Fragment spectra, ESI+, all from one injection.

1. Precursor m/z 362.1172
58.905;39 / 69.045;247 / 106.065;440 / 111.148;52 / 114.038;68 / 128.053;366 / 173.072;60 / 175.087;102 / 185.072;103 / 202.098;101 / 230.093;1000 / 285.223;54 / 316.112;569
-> [M+H]+ of C17H19N3O4S; a weak lead is Metampicillin, C=NC(C(O)=NC1C(=O)N2C1SC(C)(C)C2C(=O)O)c1ccccc1 or something close to it. RT 3.4 min.
Peak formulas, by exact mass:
- 69.045 = C3H5N2+
- 106.065 = C7H8N+
- 114.038 = C5H8NS+
- 128.053 = C6H10NS+
- 173.072 = C10H9N2O+
- 175.087 = C10H11N2O+
- 185.072 = C11H9N2O+
- 202.098 = C11H12N3O+
- 230.093 = C12H12N3O2+
- 316.112 = C16H18N3O2S+
Possible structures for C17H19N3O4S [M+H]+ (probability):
- 0.46 Metampicillin, C=NC(C(O)=NC1C(=O)N2C1SC(C)(C)C2C(=O)O)c1ccccc1
- 0.28 CC1(C)SC2C(N3C(=O)NC(c4ccccc4)C3=O)CN2C1C(=O)O
- 0.26 something else

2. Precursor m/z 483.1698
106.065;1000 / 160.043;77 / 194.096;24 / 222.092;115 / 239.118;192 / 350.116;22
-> Low-mass fragments fit 106.065 C7H8N+. Ranked ion formulas (unconfirmed): C24H27N4O5S+ 0.10. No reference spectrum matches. RT 3.0 min.

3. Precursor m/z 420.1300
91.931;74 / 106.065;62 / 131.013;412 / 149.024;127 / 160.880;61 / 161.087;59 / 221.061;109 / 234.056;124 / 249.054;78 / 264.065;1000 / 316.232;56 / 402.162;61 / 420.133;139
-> Low-mass fragments fit 106.065 C7H8N+. No confident formula. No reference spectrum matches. RT 3.4 min.

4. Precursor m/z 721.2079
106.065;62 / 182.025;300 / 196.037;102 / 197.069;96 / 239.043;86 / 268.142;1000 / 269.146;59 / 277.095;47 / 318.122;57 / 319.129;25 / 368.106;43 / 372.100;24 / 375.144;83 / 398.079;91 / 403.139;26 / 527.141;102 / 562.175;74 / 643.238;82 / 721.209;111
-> Likely CC1(C)SC(C(NC(=O)C(N)c2ccccc2)C(=O)NC(C(=O)NC2C(=O)N3C2SC(C)(C)C3C(=O)O)c2ccccc2)NC1C(=O)O or a close isomer (C32H38N6O8S2, [M+Na]+). Likely class: Peptidomimetics. RT 3.7 min.
Peak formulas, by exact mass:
- 106.065 = C7H8N+
- 196.037 = C10H7NNaO2+
- 197.069 = C10H10N2NaO+
- 268.142 = C14H19N3NaO+
- 721.209 = C32H38N6NaO8S2+ (precursor)
Possible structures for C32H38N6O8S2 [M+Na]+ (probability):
- 0.75 CC1(C)SC(C(NC(=O)C(N)c2ccccc2)C(=O)NC(C(=O)NC2C(=O)N3C2SC(C)(C)C3C(=O)O)c2ccccc2)NC1C(=O)O
- 0.25 something else

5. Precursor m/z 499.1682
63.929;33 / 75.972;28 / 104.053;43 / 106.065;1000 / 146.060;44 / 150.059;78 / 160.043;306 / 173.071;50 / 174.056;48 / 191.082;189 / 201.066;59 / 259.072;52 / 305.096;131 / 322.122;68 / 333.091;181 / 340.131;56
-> Low-mass fragments fit 106.065 C7H8N+. Ranked ion formulas (unconfirmed): C29H27N2O4S+ 0.12. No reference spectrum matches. RT 3.2 min.

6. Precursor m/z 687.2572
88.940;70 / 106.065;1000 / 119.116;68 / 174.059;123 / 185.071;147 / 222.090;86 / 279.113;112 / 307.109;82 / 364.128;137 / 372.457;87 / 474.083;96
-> Ion formula probably C35H39N6O7S+. Another ion of the same compound would help confirm this. RT 4.0 min.
Peak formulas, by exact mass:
- 106.065 = C7H8N+
- 174.059 = C7H12NO2S+
- 307.109 = C18H15N2O3+

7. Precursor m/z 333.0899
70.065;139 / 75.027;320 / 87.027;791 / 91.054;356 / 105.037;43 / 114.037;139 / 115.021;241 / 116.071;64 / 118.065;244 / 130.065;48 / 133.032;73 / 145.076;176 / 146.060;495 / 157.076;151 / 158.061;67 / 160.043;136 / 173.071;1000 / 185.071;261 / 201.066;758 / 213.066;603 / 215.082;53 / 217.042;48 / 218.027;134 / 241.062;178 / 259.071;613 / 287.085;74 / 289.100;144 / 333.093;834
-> Ion formula probably C16H17N2O4S+. RT 3.8 min.
Peak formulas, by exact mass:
- 70.065 = C4H8N+
- 75.027 = C3H7S+
- 87.027 = C4H7S+
- 91.054 = C7H7+
- 105.037 = C4H9OS+
- 114.037 = C5H8NS+
- 115.021 = C5H7OS+
- 116.071 = C5H10NO2+
- 118.065 = C8H8N+
- 130.065 = C9H8N+
- 133.032 = C5H9O2S+
- 145.076 = C9H9N2+
- 146.060 = C9H8NO+
- 157.076 = C10H9N2+
- 158.061 = C10H8NO+
- 160.043 = C6H10NO2S+
- 173.071 = C10H9N2O+
- 185.071 = C11H9N2O+
- 201.066 = C11H9N2O2+
- 213.066 = C12H9N2O2+
- 215.082 = C12H11N2O2+
- 218.027 = C11H8NO2S+
- 241.062 = C13H9N2O3+
- 259.071 = C13H11N2O4+
- 287.085 = C15H15N2O2S+
- 289.100 = C15H17N2O2S+
- 333.093 = C16H17N2O4S+ (precursor)

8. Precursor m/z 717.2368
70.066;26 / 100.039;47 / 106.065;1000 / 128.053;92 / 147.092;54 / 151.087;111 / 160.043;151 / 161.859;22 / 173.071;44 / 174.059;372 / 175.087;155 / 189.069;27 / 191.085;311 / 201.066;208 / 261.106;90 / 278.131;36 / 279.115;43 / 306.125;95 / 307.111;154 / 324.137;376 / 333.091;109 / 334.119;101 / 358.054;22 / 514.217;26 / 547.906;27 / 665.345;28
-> [M+H]+ of C32H40N6O9S2; a weak lead is CC1(C)SC(CN(C(=O)O)C(=O)C(NC(=O)C(NC(=O)C(N)c2ccccc2)C2NC(C(=O)O)C(C)(C)S2)c2ccccc2)NC1C(=O)O or something close to it. RT 3.8 min.
Peak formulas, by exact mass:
- 100.039 = C4H6NO2+
- 106.065 = C7H8N+
- 128.053 = C6H10NS+
- 147.092 = C9H11N2+
- 151.087 = C8H11N2O+
- 160.043 = C6H10NO2S+
- 173.071 = C10H9N2O+
- 174.059 = C7H12NO2S+
- 175.087 = C10H11N2O+
- 324.137 = C15H22N3O3S+
Possible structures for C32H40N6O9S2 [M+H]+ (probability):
- 0.23 CC1(C)SC(CN(C(=O)O)C(=O)C(NC(=O)C(NC(=O)C(N)c2ccccc2)C2NC(C(=O)O)C(C)(C)S2)c2ccccc2)NC1C(=O)O
- 0.16 CC1(C)SC(C(NC(=O)C(NC(=O)C(NC(=O)C(N)c2ccccc2)C2NC(C(=O)O)C(C)(C)S2)c2ccccc2)C(=O)O)NC1C(=O)O
- 0.61 something else

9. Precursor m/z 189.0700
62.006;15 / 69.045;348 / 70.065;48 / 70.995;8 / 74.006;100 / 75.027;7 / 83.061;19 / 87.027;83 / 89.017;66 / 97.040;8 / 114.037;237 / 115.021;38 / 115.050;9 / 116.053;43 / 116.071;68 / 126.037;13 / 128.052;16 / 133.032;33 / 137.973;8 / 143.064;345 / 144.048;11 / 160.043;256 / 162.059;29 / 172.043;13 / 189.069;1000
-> Ion C7H13N2O2S+, likely [M+H]+ of C7H12N2O2S; structure open. Likely class: Carboxylic acids and derivatives. RT 3.7 min.
Peak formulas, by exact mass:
- 62.006 = CH4NS+
- 69.045 = C3H5N2+
- 70.065 = C4H8N+
- 74.006 = C2H4NS+
- 83.061 = C4H7N2+
- 87.027 = C4H7S+
- 89.017 = C2H5N2S+
- 114.037 = C5H8NS+
- 115.021 = C5H7OS+
- 116.053 = C5H10NS+
- 116.071 = C5H10NO2+
- 128.052 = C6H10NS+
- 133.032 = C5H9O2S+
- 143.064 = C6H11N2S+
- 160.043 = C6H10NO2S+
- 162.059 = C6H12NO2S+
- 189.069 = C7H13N2O2S+ (precursor)
Possible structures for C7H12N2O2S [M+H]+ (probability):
- 0.13 CC1(C)SC(C=N)NC1C(=O)O (in silico)
- 0.87 something else

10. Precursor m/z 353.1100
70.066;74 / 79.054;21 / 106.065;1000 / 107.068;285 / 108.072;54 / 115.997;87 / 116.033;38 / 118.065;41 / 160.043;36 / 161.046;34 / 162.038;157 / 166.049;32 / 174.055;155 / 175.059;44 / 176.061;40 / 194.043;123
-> Low-mass fragments fit 106.065 C7H8N+, 70.066 C4H8N+. No confident formula. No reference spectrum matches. RT 2.1 min.

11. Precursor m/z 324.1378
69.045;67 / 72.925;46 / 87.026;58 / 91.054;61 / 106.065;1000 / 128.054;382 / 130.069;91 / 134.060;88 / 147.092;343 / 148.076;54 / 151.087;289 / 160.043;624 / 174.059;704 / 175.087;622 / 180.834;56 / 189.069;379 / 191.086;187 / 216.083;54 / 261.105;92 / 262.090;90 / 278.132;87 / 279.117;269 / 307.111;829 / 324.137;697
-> [M+H]+ of C15H21N3O3S; a weak lead is CC1(C)SC(CNC(=O)C(N)c2ccccc2)NC1C(=O)O or something close to it. Likely class: Carboxylic acids and derivatives. RT 0.5 min.
Peak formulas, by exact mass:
- 69.045 = C3H5N2+
- 87.026 = C4H7S+
- 91.054 = C7H7+
- 106.065 = C7H8N+
- 128.054 = C6H10NS+
- 130.069 = C6H12NS+
- 134.060 = C8H8NO+
- 147.092 = C9H11N2+
- 148.076 = C9H10NO+
- 151.087 = C8H11N2O+
- 160.043 = C6H10NO2S+
- 174.059 = C7H12NO2S+
- 175.087 = C10H11N2O+
- 189.069 = C7H13N2O2S+
- 191.086 = C7H15N2O2S+
- 216.083 = C13H14NS+
- 261.105 = C14H17N2OS+
- 262.090 = C14H16NO2S+
- 278.132 = C14H20N3OS+
- 279.117 = C14H19N2O2S+
- 307.111 = C15H19N2O3S+
- 324.137 = C15H22N3O3S+ (precursor)
Possible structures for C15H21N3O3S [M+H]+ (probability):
- 0.41 CC1(C)SC(CNC(=O)C(N)c2ccccc2)NC1C(=O)O
- 0.59 something else

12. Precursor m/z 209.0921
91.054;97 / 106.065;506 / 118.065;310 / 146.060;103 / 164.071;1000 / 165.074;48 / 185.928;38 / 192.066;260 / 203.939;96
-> [M+H]+ of C10H12N2O3; a weak lead is 2-[[(2S)-2-amino-2-phenylacetyl]amino]acetic acid, NC(C(=O)NCC(=O)O)c1ccccc1 or something close to it. RT 0.9 min.
Peak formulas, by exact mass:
- 91.054 = C7H7+
- 106.065 = C7H8N+
- 118.065 = C8H8N+
- 146.060 = C9H8NO+
- 164.071 = C9H10NO2+
- 192.066 = C10H10NO3+
Possible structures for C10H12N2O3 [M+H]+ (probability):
- 0.66 2-[[(2S)-2-amino-2-phenylacetyl]amino]acetic acid, NC(C(=O)NCC(=O)O)c1ccccc1
- 0.34 something else

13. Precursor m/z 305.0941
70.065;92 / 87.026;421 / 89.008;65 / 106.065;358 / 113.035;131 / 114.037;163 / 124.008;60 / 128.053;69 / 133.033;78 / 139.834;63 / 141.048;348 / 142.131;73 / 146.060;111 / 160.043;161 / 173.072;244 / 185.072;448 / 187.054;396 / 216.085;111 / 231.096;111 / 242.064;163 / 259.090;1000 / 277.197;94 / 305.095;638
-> Low-mass fragments fit 113.035 C4H5N2O2+, 106.065 C7H8N+, 70.065 C4H8N+. Ranked ion formulas (unconfirmed): C15H17N2O3S+ 0.37. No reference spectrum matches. RT 3.7 min.

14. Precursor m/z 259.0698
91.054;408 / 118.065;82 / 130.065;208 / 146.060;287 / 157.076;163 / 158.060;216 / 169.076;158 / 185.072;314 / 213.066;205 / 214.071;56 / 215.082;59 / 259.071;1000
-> Ion C13H11N2O4+, likely [M+H]+ of C13H10N2O4; structure open. RT 3.3 min.
Peak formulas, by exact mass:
- 91.054 = C7H7+
- 118.065 = C8H8N+
- 130.065 = C9H8N+
- 146.060 = C9H8NO+
- 157.076 = C10H9N2+
- 158.060 = C10H8NO+
- 169.076 = C11H9N2+
- 185.072 = C11H9N2O+
- 213.066 = C12H9N2O2+
- 215.082 = C12H11N2O2+
- 259.071 = C13H11N2O4+ (precursor)

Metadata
Source: Mus musculus
Mass spectrometer: Q Exactive
Run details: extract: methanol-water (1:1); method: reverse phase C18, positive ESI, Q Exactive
Study: ABX 3D Mouse Plates 1-16
